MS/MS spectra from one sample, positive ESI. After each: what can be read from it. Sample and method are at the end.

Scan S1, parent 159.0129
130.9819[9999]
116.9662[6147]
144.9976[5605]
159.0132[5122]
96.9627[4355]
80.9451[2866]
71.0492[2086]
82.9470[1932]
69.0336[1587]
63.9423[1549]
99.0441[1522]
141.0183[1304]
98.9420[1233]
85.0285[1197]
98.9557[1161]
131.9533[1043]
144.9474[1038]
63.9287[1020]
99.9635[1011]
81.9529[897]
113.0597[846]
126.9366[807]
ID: Reads as inorganic or metal-containing ion. The spectrum may be mixed. tR 2.2 min. CE 60.

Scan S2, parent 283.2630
69.0699[9999] C5H9+
55.0544[9218] C4H7+
83.0855[6274] C6H11+
98.9754[6098]
57.0701[5590] C4H9+
81.0699[5024] C6H9+
128.9860[5024]
56.9650[4311]
67.0542[4284] C5H7+
95.0855[4113] C7H11+
79.0544[4099] C6H7+
97.1014[3481] C7H13+
110.9753[3225]
93.0701[3215] C7H9+
71.0855[3154] C5H11+
116.9861[3078]
189.0076[3034]
146.9959[2815]
188.9698[2237]
84.9598[2202]
97.0650[2193] C6H9O+
135.1170[2146] C10H15+
ID: C18H35O2+; most likely C18H34O2 as [M+H]+. No structure assigned. The spectrum may be mixed. tR 2.2 min. CE 60.

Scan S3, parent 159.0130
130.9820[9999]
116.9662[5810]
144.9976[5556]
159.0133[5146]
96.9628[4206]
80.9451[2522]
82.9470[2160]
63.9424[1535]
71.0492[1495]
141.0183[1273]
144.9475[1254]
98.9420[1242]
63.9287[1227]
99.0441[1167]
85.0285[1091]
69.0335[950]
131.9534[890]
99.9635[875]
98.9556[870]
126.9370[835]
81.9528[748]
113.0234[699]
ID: Reads as inorganic or metal-containing ion. The spectrum may be mixed. tR 2.3 min. CE 60.

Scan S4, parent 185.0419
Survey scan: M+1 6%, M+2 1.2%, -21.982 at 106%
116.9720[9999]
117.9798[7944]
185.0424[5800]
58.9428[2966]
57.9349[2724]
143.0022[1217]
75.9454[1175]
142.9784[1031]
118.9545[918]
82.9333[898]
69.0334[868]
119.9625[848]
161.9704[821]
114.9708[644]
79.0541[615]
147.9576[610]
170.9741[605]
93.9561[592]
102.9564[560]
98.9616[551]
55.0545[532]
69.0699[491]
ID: Composition C6H10NaO5+; not identified further. This ion alone may not settle the call. Much of the strong signal is not assigned to this ion. tR 2.2 min. CE 60.

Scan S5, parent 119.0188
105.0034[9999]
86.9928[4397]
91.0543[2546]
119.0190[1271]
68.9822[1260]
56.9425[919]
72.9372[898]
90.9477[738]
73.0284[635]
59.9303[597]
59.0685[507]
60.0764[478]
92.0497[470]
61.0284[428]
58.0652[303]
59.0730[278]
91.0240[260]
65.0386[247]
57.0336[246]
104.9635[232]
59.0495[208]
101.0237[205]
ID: Probably not a sample metabolite as such: magnesium adduct ion, MgC2H7O4+. The spectrum may be mixed. tR 2.2 min. CE 60.

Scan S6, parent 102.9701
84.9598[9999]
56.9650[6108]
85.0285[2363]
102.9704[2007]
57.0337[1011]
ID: Reads as inorganic or metal-containing ion. The spectrum may be mixed. tR 2.3 min. CE 60.

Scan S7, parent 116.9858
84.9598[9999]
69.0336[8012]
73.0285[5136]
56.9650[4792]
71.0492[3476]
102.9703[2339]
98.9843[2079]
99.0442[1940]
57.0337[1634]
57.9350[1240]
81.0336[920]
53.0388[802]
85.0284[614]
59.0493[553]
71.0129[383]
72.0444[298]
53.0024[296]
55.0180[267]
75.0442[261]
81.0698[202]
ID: Reads as inorganic or metal-containing ion. A better scan would help confirm this. The spectrum may be mixed. tR 2.3 min. CE 60.

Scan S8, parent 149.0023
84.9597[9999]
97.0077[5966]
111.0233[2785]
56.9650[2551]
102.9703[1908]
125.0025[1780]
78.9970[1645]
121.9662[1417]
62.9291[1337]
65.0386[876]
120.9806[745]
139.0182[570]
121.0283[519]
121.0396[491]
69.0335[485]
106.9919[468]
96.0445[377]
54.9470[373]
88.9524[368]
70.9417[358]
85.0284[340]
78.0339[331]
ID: Probably not a sample metabolite as such: calcium adduct ion, CaC5H5N2O+. A better scan would help confirm this. The spectrum may be mixed. tR 2.2 min. CE 60.

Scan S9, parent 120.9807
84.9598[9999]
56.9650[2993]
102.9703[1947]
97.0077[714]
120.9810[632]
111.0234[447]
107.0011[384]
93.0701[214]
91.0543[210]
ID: Probably not a sample metabolite as such: calcium adduct ion, CaCH5O4+. The spectrum may be mixed. tR 2.2 min. CE 60.

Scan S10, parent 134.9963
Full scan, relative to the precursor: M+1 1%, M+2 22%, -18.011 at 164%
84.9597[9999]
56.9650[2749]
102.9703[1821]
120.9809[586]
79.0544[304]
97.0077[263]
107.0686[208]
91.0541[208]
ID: Probably not a sample metabolite as such: calcium adduct ion, CaC2H7O4+. tR 2.2 min. CE 60.

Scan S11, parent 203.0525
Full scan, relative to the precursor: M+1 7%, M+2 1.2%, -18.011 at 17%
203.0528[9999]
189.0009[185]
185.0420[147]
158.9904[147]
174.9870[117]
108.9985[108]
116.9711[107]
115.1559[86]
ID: Composition C6H12NaO6+; not identified further. A better scan would help confirm this. tR 2.2 min. CE 60.

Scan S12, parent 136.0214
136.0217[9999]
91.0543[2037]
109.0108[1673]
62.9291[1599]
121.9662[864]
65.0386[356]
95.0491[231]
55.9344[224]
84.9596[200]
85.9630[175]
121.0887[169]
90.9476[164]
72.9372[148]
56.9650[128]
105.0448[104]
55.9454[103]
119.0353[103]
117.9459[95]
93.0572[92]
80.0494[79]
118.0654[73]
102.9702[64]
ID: Best ion formula, uncertain: C7H6NS+. The spectrum may be mixed. tR 2.2 min. CE 60.

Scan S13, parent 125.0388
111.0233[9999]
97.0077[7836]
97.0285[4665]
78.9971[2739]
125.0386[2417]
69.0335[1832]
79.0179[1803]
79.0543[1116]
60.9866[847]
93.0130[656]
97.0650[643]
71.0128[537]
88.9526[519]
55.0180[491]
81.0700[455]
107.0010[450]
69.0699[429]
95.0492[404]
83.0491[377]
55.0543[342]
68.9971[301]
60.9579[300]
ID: Probably not a sample metabolite as such: aluminium adduct ion, AlC2H10O4+. The spectrum may be mixed. tR 2.2 min. CE 60.

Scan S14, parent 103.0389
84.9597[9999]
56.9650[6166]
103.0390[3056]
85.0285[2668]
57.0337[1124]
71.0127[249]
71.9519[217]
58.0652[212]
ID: C4H7O3+; most likely C4H6O3 as [M+H]+. No structure assigned. Much of the strong signal is not assigned to this ion. The spectrum may be mixed. tR 2.3 min. CE 60.

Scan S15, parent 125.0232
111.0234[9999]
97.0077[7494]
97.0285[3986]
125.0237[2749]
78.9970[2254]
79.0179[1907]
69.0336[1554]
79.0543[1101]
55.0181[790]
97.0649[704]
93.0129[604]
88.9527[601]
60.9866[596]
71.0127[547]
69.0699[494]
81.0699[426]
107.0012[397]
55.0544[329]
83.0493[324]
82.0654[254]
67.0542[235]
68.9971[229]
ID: Best ion formula, uncertain: C6H5O3+. Much of the strong signal is not assigned to this ion. The spectrum may be mixed. tR 2.3 min. CE 60.

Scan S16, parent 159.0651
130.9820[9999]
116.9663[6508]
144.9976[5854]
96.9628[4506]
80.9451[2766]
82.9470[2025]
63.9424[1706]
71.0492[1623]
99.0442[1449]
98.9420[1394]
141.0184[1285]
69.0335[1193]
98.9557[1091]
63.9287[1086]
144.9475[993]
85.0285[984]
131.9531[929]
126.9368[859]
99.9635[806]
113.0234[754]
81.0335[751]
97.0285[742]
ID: Best ion formula, uncertain: C7H11O4+. Much of the strong signal is not assigned to this ion. The spectrum may be mixed. tR 2.3 min. CE 60.

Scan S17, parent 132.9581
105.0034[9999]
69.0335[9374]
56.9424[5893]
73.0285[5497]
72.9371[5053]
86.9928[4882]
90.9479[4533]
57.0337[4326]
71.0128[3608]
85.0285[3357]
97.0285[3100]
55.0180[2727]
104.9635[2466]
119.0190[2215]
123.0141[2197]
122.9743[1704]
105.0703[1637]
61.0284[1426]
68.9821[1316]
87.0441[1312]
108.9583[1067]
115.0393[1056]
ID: Probably not a sample metabolite as such: iron adduct ion, FeC2H5O3+. The spectrum may be mixed. tR 2.3 min. CE 60.

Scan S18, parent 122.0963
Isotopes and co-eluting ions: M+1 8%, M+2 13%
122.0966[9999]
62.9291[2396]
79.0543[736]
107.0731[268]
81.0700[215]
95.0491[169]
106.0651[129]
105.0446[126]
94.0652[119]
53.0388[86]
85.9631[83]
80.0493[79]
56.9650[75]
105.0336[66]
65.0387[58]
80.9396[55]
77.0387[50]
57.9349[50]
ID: C8H12N+; most likely C8H11N as [M+H]+. No structure assigned. tR 2.3 min. CE 60.

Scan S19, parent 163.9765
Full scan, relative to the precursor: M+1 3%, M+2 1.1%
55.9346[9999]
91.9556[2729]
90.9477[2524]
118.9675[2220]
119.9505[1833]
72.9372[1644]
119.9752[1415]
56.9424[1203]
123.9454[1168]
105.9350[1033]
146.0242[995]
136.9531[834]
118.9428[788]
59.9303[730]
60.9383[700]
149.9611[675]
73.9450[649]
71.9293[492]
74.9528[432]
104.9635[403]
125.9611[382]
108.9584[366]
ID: Reads as inorganic or metal-containing ion. tR 2.3 min. CE 60.

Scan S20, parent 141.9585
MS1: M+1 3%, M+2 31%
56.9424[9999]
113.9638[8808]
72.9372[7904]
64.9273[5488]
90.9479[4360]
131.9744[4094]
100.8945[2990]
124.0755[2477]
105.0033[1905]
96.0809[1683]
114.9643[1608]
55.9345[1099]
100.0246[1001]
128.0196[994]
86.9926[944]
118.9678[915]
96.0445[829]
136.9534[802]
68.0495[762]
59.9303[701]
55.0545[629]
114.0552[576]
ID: Reads as inorganic or metal-containing ion. tR 2.3 min. CE 60.

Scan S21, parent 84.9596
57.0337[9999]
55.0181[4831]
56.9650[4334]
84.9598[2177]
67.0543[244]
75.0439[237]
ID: Mass differences fit CO to 56.9650. The spectrum may be mixed. tR 2.3 min. CE 60.

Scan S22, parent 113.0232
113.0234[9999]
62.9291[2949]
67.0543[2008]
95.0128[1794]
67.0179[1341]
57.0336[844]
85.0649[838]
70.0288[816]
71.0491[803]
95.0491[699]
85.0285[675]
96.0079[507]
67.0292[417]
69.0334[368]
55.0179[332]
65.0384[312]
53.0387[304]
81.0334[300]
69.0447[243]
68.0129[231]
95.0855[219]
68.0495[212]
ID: C5H5O3+; most likely C5H4O3 as [M+H]+. No structure assigned. The spectrum may be mixed. tR 2.3 min. CE 60.

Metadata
Acquired on: Thermo Q Exactive Orbitrap
This injection: method: positive mode, data-dependent top5 MS2; run type: pooled QC; chromatography: Reversed phase; ACQUITY UPLC BEH C18 (100 x 2.1mm,1.7um); material: Plant
Data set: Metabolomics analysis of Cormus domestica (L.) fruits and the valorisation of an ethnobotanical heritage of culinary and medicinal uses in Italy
